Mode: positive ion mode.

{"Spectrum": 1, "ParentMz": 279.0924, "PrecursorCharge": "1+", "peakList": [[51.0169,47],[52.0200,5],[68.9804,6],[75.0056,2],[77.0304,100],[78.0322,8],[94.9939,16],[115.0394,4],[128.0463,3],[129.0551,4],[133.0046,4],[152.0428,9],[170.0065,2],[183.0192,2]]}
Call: Ion formula probably C8H15N4O7+. This scan alone may not settle the call. Much of the strong signal is not assigned to this ion. Retention 1.9 min.

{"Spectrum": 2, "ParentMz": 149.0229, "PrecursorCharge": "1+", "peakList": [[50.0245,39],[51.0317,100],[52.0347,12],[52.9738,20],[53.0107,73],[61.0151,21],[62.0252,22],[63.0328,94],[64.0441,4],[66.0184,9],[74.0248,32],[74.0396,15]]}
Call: Ion formula probably C8H5O3+. Much of the strong signal is not assigned to this ion. Retention 2.0 min.

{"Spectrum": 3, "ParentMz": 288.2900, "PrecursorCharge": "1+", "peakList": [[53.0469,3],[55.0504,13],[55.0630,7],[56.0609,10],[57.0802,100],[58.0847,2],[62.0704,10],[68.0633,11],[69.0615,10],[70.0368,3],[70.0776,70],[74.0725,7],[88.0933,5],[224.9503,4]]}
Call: Ion formula C17H38NO2+; adduct and structure open. This scan alone may not settle the call. Much of the strong signal is not assigned to this ion. Retention 2.0 min.

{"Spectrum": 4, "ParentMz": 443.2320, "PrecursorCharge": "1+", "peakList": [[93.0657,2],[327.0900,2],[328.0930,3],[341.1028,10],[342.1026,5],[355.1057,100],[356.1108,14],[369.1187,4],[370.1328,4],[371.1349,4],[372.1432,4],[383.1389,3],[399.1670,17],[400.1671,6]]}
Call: Ion formula C28H31N2O3+; adduct and structure open. Much of the strong signal is not assigned to this ion. Retention 2.2 min.

{"Spectrum": 5, "ParentMz": 272.2937, "PrecursorCharge": "1+", "peakList": [[55.0534,26,"C4H7+"],[57.0690,100,"C4H9+"],[58.0690,10],[62.0625,21],[132.0761,15],[147.0749,18],[192.0834,4]]}
Call: Ion formula probably C17H38NO+. (p = 0.76). Retention 2.3 min.

{"Spectrum": 6, "ParentMz": 330.2983, "PrecursorCharge": "1+", "peakList": [[55.0428,4],[55.0517,22],[56.0478,13,"C3H6N+"],[56.0583,8],[57.0700,100,"C4H9+"],[68.0508,9,"C4H6N+"],[70.0648,37,"C4H8N+"],[71.0669,8],[74.0625,6],[88.0747,13,"C4H10NO+"],[91.0519,4],[124.1100,11],[142.0602,6],[215.0701,9]]}
Call: C19H40NO3+; most likely C19H39NO3 as [M+H]+. No structure assigned. (p = 0.86). Retention 2.3 min.

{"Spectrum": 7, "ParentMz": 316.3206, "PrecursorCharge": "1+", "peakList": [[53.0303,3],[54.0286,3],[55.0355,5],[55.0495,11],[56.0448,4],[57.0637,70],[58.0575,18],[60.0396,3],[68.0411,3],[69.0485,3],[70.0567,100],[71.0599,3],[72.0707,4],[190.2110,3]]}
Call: Ion formula C19H42NO2+; adduct and structure open. This scan alone may not settle the call. Much of the strong signal is not assigned to this ion. Retention 2.3 min.

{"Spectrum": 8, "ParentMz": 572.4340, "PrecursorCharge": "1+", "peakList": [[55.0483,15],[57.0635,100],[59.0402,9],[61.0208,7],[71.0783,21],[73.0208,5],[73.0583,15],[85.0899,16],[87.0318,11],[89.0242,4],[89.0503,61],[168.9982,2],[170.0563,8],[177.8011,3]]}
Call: Ion formula C28H62NO10+; adduct and structure open. This scan alone may not settle the call. Much of the strong signal is not assigned to this ion. Retention 2.3 min.

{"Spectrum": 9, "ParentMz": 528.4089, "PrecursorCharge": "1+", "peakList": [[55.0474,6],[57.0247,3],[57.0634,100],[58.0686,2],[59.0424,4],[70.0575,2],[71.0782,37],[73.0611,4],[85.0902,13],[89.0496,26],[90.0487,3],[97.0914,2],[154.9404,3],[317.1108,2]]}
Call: Ion formula probably C26H58NO9+. This scan alone may not settle the call. Much of the strong signal is not assigned to this ion. Retention 2.3 min.

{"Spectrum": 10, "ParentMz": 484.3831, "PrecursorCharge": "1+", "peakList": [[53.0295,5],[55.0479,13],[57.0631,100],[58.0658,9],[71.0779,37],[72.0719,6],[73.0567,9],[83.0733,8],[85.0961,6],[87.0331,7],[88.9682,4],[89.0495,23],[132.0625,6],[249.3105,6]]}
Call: Ion formula C24H54NO8+; adduct and structure open. This scan alone may not settle the call. Much of the strong signal is not assigned to this ion. Retention 2.3 min.

{"Spectrum": 11, "ParentMz": 440.3568, "PrecursorCharge": "1+", "peakList": [[55.0524,25,"C4H7+"],[56.0544,12],[57.0692,100,"C4H9+"],[58.0719,4],[59.0481,7,"C3H7O+"],[69.0675,10],[71.0852,27,"C5H11+"],[77.0405,5],[87.0386,14],[89.0588,21,"C4H9O2+"],[128.0436,4],[209.2220,7],[218.2496,14],[417.7538,9]]}
Call: [M+NH4]+ of C22H46O7; a weak lead is CCCCCCCCCCOCCOCCOCCOCCOCCOCCO or something close to it. This scan alone may not settle the call. (p = 0.65). Retention 2.3 min.
Chance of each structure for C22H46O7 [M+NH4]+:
  0.65 CCCCCCCCCCOCCOCCOCCOCCOCCOCCO
  0.35 other

{"Spectrum": 12, "ParentMz": 396.3308, "PrecursorCharge": "1+", "peakList": [[55.0536,17,"C4H7+"],[57.0687,100,"C4H9+"],[59.0507,6],[69.0368,9],[69.0669,8],[71.0834,3],[81.0705,6,"C6H9+"],[89.0605,6,"C4H9O2+"],[105.0667,3],[108.9626,3],[113.8726,7],[119.0881,3],[125.9649,1],[160.1086,14]]}
Call: Ion formula probably C20H46NO6+. (p = 0.68). Retention 2.3 min.
Chance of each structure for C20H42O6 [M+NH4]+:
  0.16 2-[2-[2-[2-(2-decoxyethoxy)ethoxy]ethoxy]ethoxy]ethanol, CCCCCCCCCCOCCOCCOCCOCCOCCO
  0.06 CCCCC(CC)CCCOCCOCCOCCOCCOCCO
  0.04 CCCCCCC(C)CCOCCOCCOCCOCCOCCO
  0.74 other

{"Spectrum": 13, "ParentMz": 335.2782, "PrecursorCharge": "1+", "peakList": [[55.0531,9,"C4H7+"],[57.0696,100,"C4H9+"],[69.0682,7,"C5H9+"],[77.0374,3],[89.0630,6],[134.0558,12],[143.8291,3]]}
Call: Ion formula probably C18H39O5+. (p = 0.72). Retention 2.3 min.
Chance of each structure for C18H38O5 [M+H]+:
  0.25 2-[2-[2-(2-decoxyethoxy)ethoxy]ethoxy]ethanol, CCCCCCCCCCOCCOCCOCCOCCO
  0.04 2-[2-[2-[2-(8-methylnonoxy)ethoxy]ethoxy]ethoxy]ethanol, CC(C)CCCCCCCOCCOCCOCCOCCO
  0.03 2-[2-[2-[2-(3-methylnonoxy)ethoxy]ethoxy]ethoxy]ethanol, CCCCCCC(C)CCOCCOCCOCCOCCO
  0.68 other

{"Spectrum": 14, "ParentMz": 357.2609, "PrecursorCharge": "1+", "peakList": [[53.0391,3],[55.0533,100,"C4H7+"],[65.0379,6,"C5H5+"],[67.0520,17],[69.0680,18,"C5H9+"],[70.0677,7],[77.0374,3],[79.0552,21,"C6H7+"],[81.0691,11,"C6H9+"],[91.0507,24],[95.0840,5,"C7H11+"],[108.0480,8],[143.0820,11]]}
Call: Ion formula probably C20H37O5+. This scan alone may not settle the call. (p = 0.90). Retention 2.4 min.

{"Spectrum": 15, "ParentMz": 291.2515, "PrecursorCharge": "1+", "peakList": [[57.0702,46,"C4H9+"],[61.0092,10],[79.0541,100,"C6H7+"],[105.0677,15],[115.0005,9],[115.0484,11],[129.0694,3],[133.0101,30],[191.0034,8]]}
Call: Ion formula probably C16H35O4+. This scan alone may not settle the call. (p = 0.73). Retention 2.4 min.

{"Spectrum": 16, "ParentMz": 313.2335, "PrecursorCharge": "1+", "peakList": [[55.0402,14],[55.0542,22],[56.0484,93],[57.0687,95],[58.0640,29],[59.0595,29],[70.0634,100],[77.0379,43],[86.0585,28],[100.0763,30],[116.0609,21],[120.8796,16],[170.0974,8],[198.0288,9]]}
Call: By mass alone: 86.0585 C4H8NO+, 70.0634 C4H8N+, 59.0595 C2H7N2+, 58.0640 C3H8N+, 57.0687 C4H9+, 56.0484 C3H6N+, 55.0542 C4H7+. Possible markers: 70.0634 (proline immonium). Candidate ion formulas, none certain: C14H29N6O2+ (score 0.11, explains 85%). Retention 2.4 min.

{"Spectrum": 17, "ParentMz": 395.2758, "PrecursorCharge": "1+", "peakList": [[55.0184,9,"C3H3O+"],[57.0679,32],[65.0365,7],[67.0524,11,"C5H7+"],[69.0347,17,"C4H5O+"],[79.0539,14,"C6H7+"],[91.0527,100,"C7H7+"],[92.0570,8],[103.0553,10,"C8H7+"],[104.0636,13],[105.0672,15],[107.0872,11],[117.0684,10,"C9H9+"],[119.0837,57,"C9H11+"]]}
Call: C23H39O5+; most likely C23H38O5 as [M+H]+. No structure assigned. This scan alone may not settle the call. (p = 0.71). Retention 2.4 min.
Chance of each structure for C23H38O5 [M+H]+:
  0.18 Gemeprost, CCCCC(C)(C)C(O)C=CC1C(O)CC(=O)C1CCCCC=CC(=O)OC
  0.82 other

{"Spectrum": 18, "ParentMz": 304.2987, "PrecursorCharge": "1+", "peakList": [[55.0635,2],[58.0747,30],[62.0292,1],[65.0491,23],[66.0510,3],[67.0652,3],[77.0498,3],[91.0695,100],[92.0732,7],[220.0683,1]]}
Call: Ion formula C21H38N+; adduct and structure open. Much of the strong signal is not assigned to this ion. Retention 2.5 min.

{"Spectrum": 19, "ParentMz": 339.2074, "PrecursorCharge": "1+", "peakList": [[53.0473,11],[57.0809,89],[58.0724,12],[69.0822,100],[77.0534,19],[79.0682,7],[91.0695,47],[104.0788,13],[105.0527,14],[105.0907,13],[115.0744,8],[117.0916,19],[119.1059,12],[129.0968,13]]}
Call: Ion formula probably C21H27N2O2+. This scan alone may not settle the call. Much of the strong signal is not assigned to this ion. Retention 2.5 min.

{"Spectrum": 20, "ParentMz": 512.4135, "PrecursorCharge": "1+", "peakList": [[53.0360,3],[55.0550,10,"C4H7+"],[57.0692,100,"C4H9+"],[69.0671,6],[70.0656,4],[71.0847,27,"C5H11+"],[81.0652,4],[85.0984,8],[86.0990,3],[89.0584,24,"C4H9O2+"],[107.9582,4],[153.1131,6],[158.0932,5],[181.0899,4]]}
Call: [M+NH4]+ of C26H54O8; a weak lead is Dodecylheptaglycol, CCCCCCCCCCCCOCCOCCOCCOCCOCCOCCOCCO or something close to it. (p = 0.52). Retention 2.6 min.
Chance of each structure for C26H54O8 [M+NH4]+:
  0.52 Dodecylheptaglycol, CCCCCCCCCCCCOCCOCCOCCOCCOCCOCCOCCO
  0.48 other

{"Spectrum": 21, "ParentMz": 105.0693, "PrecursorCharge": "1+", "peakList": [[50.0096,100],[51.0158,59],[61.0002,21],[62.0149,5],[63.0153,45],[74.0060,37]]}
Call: Ion formula C8H9+; adduct and structure open. Much of the strong signal is not assigned to this ion. Retention 2.6 min.

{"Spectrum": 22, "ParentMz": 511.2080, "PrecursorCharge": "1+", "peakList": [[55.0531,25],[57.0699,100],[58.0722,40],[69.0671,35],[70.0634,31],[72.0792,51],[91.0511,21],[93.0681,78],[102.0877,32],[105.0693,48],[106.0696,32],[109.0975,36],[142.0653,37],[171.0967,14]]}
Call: By mass alone: 142.0653 C10H8N+, 72.0792 C4H10N+, 70.0634 C4H8N+, 57.0699 C4H9+, 55.0531 C4H7+. Possible markers: 70.0634 (proline immonium). Retention 2.7 min.

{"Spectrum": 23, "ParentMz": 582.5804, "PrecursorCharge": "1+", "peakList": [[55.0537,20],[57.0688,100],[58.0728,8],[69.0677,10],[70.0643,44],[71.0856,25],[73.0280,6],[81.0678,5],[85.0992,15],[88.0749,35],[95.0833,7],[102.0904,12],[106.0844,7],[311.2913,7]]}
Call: Candidate ion formulas, none certain: C37H76NO3+ (score 0.77, explains 65%). The first would be C37H75NO3 as [M+H]+. Assuming C37H76NO3+: peaks explained: 311.2913 C20H39O2+, 106.0844 C4H12NO2+, 102.0904 C5H12NO+, 88.0749 C4H10NO+, 73.0280 C3H5O2+, 71.0856 C5H11+, 70.0643 C4H8N+, 57.0688 C4H9+, 55.0537 C4H7+. Retention 2.7 min.

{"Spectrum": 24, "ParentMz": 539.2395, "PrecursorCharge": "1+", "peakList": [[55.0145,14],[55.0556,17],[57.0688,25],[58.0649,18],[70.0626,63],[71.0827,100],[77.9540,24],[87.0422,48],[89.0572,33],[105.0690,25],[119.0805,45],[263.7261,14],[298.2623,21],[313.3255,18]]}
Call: By mass alone: 87.0422 C4H7O2+, 58.0649 C3H8N+, 57.0688 C4H9+, 55.0556 C4H7+. Retention 2.7 min.

{"Spectrum": 25, "ParentMz": 679.4175, "PrecursorCharge": "1+", "peakList": [[57.0698,47,"C4H9+"],[67.0532,22],[69.0327,25,"C4H5O+"],[81.0676,17],[90.0517,14],[98.0588,56],[111.0416,26,"C4H8NaO2+"],[121.1002,20,"C9H13+"],[133.1032,20],[163.1083,40,"C9H16NaO+"],[166.0849,13],[170.0819,34],[219.1722,100],[220.1749,14]]}
Call: [M+Na]+ of C39H60O8; best candidate, uncertain: CC(C)(C)c1cc(CCC(=O)OCC(CO)(CO)COC(=O)CCc2cc(C(C)(C)C)c(O)c(C(C)(C)C)c2)cc(C(C)(C)C)c1O. This ion alone may not settle the call. (p = 0.52). Retention 2.8 min.

{"Spectrum": 26, "ParentMz": 533.2789, "PrecursorCharge": "1+", "peakList": [[284.1020,4],[295.0980,5],[297.1082,4],[311.1144,4],[360.1329,4],[361.1468,4],[389.1607,4],[405.1359,12],[406.1392,7,"C27H20NO3+"],[419.1501,17],[420.1510,9],[433.1529,100,"C28H21N2O3+"],[434.1538,40],[435.1517,8]]}
Call: [M+H]+ of C35H36N2O3; best candidate, uncertain: 2-Anilino-3-methyl-6-(dibutylamino)fluoran, CCCCN(CCCC)c1ccc2c(c1)Oc1cc(C)c(Nc3ccccc3)cc1C21OC(=O)c2ccccc21. Likely class: Benzopyrans. (p = 0.59). Retention 2.8 min.
Chance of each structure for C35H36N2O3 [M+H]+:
  0.59 2-Anilino-3-methyl-6-(dibutylamino)fluoran, CCCCN(CCCC)c1ccc2c(c1)Oc1cc(C)c(Nc3ccccc3)cc1C21OC(=O)c2ccccc21
  0.41 other

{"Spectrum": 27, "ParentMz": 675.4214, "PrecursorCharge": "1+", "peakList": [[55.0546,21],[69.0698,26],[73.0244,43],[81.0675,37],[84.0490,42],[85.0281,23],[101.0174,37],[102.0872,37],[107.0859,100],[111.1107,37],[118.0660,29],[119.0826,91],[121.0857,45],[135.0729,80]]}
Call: By mass alone: 121.0857 C5H13O3+, 107.0859 C8H11+, 69.0698 C5H9+, 55.0546 C4H7+. Retention 3.1 min.

{"Spectrum": 28, "ParentMz": 554.5494, "PrecursorCharge": "1+", "peakList": [[55.0549,22,"C4H7+"],[57.0696,100,"C4H9+"],[58.0716,11],[70.0639,55],[71.0849,26,"C5H11+"],[73.0254,10],[81.0684,15,"C6H9+"],[85.0985,4],[88.0758,59],[95.0843,6,"C7H11+"],[102.0901,17],[106.0849,8],[283.2583,5],[311.2899,4]]}
Call: Ion formula probably C35H72NO3+. (p = 0.88). Retention 3.2 min.

{"Spectrum": 29, "ParentMz": 1199.7704, "PrecursorCharge": "1+", "peakList": [[57.0696,3,"C4H9+ (*C(C)(C)C)"],[83.0485,2,"C5H7O+"],[121.1003,2,"C9H13+"],[128.0685,2],[204.1422,2],[219.1734,29],[220.1733,5],[301.1654,2,"C15H25O6+"],[899.5927,2],[921.5797,9],[921.6342,2],[922.5837,4],[923.5895,2],[1199.7643,100,"C73H108NaO12+ precursor"]]}
Call: Likely Antioxidant 1010, CC(C)(C)c1cc(CCC(=O)OCC(COC(=O)CCc2cc(C(C)(C)C)c(O)c(C(C)(C)C)c2)(COC(=O)CCc2cc(C(C)(C)C)c(O)c(C(C)(C)C)c2)COC(=O)CCc2cc(C(C)(C)C)c(O)c(C(C)(C)C)c2)cc(C(C)(C)C)c1O (C73H108O12, [M+Na]+). (p = 0.88). Retention 3.4 min.
Chance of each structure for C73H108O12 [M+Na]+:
  0.88 Antioxidant 1010, CC(C)(C)c1cc(CCC(=O)OCC(COC(=O)CCc2cc(C(C)(C)C)c(O)c(C(C)(C)C)c2)(COC(=O)CCc2cc(C(C)(C)C)c(O)c(C(C)(C)C)c2)COC(=O)CCc2cc(C(C)(C)C)c(O)c(C(C)(C)C)c2)cc(C(C)(C)C)c1O
  0.12 other

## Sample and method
Organism: Antarctic bacteria
MS platform: Agilent QTOF
Preparation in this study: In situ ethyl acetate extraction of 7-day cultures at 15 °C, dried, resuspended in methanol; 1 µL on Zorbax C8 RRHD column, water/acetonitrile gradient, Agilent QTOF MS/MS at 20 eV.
Run details: medium: ES; treatment: lipopolysaccharide (LPS)
Dataset: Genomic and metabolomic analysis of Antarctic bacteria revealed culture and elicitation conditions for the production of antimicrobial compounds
Tags: Metabolome, Antarctic, Bacteria
Repository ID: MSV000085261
